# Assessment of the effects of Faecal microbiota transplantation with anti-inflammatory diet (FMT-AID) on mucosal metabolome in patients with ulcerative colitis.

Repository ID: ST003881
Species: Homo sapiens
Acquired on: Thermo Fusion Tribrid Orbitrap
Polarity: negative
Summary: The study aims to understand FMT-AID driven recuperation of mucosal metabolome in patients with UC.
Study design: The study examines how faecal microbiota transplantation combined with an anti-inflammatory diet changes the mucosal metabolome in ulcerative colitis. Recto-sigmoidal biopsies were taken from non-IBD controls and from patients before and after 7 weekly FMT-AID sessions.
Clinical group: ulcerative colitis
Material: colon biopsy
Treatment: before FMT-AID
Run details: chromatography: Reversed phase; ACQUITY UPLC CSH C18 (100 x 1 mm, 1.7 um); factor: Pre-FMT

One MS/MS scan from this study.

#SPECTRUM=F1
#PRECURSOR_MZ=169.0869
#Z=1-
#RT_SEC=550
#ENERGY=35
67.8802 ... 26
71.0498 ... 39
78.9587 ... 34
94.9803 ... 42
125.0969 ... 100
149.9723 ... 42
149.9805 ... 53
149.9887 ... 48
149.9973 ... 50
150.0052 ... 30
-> C9H13O3-; most likely C9H14O3 as [M-H]-. No structure assigned. Some main peaks are unassigned, so the spectrum may be mixed.
